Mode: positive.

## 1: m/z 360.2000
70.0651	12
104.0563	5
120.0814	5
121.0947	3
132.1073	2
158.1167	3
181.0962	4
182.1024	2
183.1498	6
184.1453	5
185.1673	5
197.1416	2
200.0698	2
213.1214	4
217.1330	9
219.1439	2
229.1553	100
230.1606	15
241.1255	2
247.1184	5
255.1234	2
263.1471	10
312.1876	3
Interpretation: Ion formula probably C16H30N3O4S+. This scan alone may not settle the call. Eluted at 140 s.
Possible structures for C16H29N3O4S [M+H]+ (probability): Met-Pro-Ile, CCC(C)C(NC(=O)C1CCCN1C(=O)C(N)CCSC)C(=O)O 0.19 | CSCCC(N)C(=O)N1CCC(C(=O)NC(C(=O)O)C(C)C)CC1 0.13 | Met-Pro-Leu, CSCCC(N)C(=O)N1CCCC1C(=O)NC(CC(C)C)C(=O)O 0.06 | none of these 0.62

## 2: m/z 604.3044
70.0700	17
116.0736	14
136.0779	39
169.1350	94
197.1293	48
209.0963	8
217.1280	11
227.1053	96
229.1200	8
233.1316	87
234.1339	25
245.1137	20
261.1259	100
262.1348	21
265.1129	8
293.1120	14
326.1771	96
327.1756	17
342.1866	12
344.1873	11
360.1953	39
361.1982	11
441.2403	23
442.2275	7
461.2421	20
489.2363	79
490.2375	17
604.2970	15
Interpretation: C29H42N5O9+; most likely C29H41N5O9 as [M+H]+. No structure assigned. This scan alone may not settle the call. Eluted at 142 s.
Possible structures for C29H41N5O9 [M+H]+ (probability): beta-casochemotide-1, CC(C)C(NC(=O)C1CCCN1C(=O)C(N)Cc1ccc(O)cc1)C(=O)NC(CCC(=O)O)C(=O)N1CCCC1C(=O)O 0.33 | none of these 0.67

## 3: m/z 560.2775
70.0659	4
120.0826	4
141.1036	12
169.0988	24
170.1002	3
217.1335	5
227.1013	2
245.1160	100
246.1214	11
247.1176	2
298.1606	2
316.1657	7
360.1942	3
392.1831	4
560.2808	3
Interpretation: [M+H]+ of C27H37N5O8; probably CC(N)C(=O)N1CCCC1C(=O)NC(Cc1ccccc1)C(=O)N1CCCC1C(=O)NC(CCC(=O)O)C(=O)O or a near isomer. Eluted at 142 s.
Possible structures for C27H37N5O8 [M+H]+ (probability): CC(N)C(=O)N1CCCC1C(=O)NC(Cc1ccccc1)C(=O)N1CCCC1C(=O)NC(CCC(=O)O)C(=O)O 0.76 | none of these 0.24

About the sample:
Sample origin: Pseudomonas aeruginosa
Mass spectrometer: microTOF LC
Study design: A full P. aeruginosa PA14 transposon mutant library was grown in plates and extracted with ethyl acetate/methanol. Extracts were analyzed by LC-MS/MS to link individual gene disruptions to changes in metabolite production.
Run details: genotype: transposon insertion mutant from library; strain: PA14; extract: ethyl acetate/methanol
Title: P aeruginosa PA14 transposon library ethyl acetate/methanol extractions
Tags: proteomics
